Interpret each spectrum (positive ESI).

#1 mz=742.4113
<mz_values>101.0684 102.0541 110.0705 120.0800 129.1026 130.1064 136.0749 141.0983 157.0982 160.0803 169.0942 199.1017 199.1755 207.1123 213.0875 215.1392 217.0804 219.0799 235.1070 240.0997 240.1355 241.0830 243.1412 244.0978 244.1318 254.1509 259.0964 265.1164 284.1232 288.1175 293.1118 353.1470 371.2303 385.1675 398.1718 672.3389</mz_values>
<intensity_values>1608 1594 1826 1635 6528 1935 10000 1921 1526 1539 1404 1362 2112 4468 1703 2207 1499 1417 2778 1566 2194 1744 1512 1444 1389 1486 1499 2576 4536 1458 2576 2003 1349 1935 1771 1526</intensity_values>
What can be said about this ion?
Small ions: 110.0705 C5H8N3+, 102.0541 C4H8NO2+. RT 6.4 min.

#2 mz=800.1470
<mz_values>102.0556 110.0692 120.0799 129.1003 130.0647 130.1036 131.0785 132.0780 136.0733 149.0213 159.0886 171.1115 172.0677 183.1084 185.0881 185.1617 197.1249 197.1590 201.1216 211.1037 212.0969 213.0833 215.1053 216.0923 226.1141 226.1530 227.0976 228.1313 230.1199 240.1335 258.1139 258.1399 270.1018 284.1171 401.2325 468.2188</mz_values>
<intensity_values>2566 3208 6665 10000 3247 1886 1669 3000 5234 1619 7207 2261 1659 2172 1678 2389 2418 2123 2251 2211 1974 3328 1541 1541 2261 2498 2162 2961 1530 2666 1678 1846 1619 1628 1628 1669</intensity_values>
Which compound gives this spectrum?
Small ions: 130.0647 C9H8N+. RT 7.0 min.

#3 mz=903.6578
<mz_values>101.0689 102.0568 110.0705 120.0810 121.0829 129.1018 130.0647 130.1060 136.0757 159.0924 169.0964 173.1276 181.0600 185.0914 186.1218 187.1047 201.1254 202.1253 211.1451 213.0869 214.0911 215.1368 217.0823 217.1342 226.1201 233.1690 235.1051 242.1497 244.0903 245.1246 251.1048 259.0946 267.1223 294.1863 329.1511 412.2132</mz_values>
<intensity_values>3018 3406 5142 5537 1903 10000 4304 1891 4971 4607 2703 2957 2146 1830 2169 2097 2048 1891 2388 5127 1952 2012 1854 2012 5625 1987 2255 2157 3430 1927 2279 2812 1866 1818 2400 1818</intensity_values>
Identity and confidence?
Small ions: 136.0757 C8H10NO+, 130.0647 C9H8N+, 110.0705 C5H8N3+. RT 6.5 min.

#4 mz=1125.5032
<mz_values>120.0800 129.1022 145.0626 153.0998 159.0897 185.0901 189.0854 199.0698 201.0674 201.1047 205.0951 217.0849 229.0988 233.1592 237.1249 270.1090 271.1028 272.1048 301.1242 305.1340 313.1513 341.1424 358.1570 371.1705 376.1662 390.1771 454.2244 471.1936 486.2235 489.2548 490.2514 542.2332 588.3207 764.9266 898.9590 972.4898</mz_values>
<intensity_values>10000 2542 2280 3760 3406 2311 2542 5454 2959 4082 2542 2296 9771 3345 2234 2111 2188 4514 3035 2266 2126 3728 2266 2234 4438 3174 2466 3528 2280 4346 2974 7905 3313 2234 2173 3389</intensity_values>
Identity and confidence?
No confident match or formula. RT 6.4 min.

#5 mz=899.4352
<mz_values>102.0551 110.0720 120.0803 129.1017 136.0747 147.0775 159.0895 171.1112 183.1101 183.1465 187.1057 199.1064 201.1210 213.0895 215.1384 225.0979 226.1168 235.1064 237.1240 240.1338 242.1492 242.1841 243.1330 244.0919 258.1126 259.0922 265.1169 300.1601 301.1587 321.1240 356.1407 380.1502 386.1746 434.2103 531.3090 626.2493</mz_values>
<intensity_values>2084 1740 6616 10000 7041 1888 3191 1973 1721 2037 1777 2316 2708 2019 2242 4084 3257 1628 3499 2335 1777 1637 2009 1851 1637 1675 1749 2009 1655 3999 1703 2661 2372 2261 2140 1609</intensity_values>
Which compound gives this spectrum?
Small ions: 102.0551 C4H8NO2+. RT 6.6 min.

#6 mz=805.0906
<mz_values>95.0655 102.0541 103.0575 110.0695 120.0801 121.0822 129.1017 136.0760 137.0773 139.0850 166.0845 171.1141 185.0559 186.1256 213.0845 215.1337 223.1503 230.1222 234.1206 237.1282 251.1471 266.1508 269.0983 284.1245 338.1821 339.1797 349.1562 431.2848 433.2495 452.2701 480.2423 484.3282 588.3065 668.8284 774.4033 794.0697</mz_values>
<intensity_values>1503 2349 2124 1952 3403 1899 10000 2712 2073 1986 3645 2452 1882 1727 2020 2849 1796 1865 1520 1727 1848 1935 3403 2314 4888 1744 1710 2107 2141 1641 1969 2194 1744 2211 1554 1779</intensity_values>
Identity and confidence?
Small ions: 102.0541 C4H8NO2+. RT 6.4 min.

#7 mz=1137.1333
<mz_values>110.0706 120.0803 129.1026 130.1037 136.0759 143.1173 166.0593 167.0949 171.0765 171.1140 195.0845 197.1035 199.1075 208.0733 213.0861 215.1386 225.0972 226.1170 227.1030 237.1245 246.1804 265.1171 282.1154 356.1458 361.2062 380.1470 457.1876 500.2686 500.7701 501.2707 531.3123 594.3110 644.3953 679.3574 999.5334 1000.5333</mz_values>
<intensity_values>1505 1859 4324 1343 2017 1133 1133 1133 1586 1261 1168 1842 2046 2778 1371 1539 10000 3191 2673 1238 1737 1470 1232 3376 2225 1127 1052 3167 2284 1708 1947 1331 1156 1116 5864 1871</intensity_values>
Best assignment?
Small ions: 143.1173 C7H15N2O+, 136.0759 C8H10NO+, 110.0706 C5H8N3+. RT 6.6 min.

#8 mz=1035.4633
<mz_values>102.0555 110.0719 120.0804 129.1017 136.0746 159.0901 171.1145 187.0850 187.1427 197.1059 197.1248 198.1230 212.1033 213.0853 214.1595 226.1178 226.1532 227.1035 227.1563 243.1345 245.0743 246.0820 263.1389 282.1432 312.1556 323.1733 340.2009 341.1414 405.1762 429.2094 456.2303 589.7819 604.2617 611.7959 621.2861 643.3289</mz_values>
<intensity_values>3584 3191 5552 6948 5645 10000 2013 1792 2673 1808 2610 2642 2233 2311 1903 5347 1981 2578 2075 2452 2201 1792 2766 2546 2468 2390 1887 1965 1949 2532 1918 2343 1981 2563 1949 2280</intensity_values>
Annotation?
No confident match or formula. RT 6.5 min.

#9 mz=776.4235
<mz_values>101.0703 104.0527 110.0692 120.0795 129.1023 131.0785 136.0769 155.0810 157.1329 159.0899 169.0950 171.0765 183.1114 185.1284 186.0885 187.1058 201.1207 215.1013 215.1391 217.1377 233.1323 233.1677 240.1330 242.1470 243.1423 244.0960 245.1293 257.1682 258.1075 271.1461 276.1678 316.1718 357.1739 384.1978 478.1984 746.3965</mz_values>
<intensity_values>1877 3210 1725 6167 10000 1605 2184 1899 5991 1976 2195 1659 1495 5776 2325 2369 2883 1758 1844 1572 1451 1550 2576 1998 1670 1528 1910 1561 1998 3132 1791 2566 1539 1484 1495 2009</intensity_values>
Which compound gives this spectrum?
Small ions: 157.1329 C8H17N2O+, 155.0810 C7H11N2O2+, 101.0703 C4H9N2O+. RT 6.4 min.

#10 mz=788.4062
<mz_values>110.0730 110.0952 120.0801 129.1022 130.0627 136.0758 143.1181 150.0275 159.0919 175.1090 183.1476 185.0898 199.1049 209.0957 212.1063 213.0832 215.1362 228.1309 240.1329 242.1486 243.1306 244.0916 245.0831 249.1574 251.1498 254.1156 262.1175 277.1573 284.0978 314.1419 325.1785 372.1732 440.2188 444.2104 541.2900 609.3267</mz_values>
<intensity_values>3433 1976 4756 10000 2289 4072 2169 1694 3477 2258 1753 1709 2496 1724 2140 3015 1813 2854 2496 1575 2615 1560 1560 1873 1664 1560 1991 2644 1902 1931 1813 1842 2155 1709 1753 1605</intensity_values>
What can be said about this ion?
Small ions: 136.0758 C8H10NO+, 110.0952 C7H12N+. RT 6.5 min.

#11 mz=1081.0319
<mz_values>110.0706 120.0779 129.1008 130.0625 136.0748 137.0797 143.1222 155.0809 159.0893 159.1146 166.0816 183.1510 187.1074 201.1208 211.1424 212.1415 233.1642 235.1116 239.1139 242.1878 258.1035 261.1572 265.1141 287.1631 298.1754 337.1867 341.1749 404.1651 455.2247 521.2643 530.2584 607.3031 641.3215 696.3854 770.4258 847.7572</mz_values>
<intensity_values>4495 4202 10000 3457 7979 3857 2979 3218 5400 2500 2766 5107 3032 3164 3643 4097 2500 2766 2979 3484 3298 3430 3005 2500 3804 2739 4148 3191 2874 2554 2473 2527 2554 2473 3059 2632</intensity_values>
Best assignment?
Small ions: 155.0809 C7H11N2O2+, 110.0706 C5H8N3+. RT 6.5 min.

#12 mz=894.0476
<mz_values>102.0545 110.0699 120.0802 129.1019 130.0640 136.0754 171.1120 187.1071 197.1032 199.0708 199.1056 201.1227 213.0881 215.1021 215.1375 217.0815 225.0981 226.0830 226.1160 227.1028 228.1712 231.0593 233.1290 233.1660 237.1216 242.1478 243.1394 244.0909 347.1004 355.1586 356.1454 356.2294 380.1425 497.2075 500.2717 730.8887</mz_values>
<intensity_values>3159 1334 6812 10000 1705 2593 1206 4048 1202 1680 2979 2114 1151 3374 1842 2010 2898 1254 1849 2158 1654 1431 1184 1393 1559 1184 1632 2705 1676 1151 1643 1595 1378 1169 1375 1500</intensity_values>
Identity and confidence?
Small ions: 136.0754 C8H10NO+, 130.0640 C9H8N+, 102.0545 C4H8NO2+. RT 6.5 min.

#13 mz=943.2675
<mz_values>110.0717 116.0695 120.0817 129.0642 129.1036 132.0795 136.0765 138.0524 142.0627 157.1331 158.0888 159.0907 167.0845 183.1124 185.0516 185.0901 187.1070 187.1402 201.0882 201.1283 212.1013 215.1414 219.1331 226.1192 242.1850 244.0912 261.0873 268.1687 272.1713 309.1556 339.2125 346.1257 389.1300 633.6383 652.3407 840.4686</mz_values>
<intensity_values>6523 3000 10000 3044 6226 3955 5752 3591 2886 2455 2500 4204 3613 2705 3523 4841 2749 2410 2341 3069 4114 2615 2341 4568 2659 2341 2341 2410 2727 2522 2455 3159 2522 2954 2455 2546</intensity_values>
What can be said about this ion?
Small ions: 159.0907 C10H11N2+, 157.1331 C8H17N2O+, 132.0795 C9H10N+, 116.0695 C5H10NO2+. RT 6.4 min.

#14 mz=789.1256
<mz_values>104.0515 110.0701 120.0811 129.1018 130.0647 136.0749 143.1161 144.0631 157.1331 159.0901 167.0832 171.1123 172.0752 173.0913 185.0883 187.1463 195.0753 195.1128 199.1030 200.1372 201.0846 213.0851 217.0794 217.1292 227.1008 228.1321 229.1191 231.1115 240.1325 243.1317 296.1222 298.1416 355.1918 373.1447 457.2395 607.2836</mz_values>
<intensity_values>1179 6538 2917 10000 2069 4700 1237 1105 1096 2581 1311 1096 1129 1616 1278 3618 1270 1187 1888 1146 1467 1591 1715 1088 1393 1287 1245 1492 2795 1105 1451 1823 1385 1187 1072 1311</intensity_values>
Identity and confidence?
Small ions: 173.0913 C7H13N2O3+, 171.1123 C8H15N2O2+, 157.1331 C8H17N2O+, 130.0647 C9H8N+, 110.0701 C5H8N3+. RT 6.6 min.

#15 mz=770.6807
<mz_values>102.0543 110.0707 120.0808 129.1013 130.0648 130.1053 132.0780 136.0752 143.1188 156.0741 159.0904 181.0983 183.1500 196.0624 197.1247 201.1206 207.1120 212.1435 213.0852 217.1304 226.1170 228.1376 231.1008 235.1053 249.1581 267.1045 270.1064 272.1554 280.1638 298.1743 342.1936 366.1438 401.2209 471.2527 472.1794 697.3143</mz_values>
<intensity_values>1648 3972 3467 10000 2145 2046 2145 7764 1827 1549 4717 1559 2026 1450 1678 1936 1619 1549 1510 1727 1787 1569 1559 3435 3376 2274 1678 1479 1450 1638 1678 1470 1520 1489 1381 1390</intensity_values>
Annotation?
Small ions: 159.0904 C10H11N2+, 136.0752 C8H10NO+, 130.0648 C9H8N+, 110.0707 C5H8N3+, 102.0543 C4H8NO2+. RT 6.5 min.

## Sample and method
Organism: Homo sapiens
Instrument: maXis
Method: aqueous extract, maXis
Material: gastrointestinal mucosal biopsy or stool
Project: Human dataset
Tags: Human, Gastrointestinal tract
MassIVE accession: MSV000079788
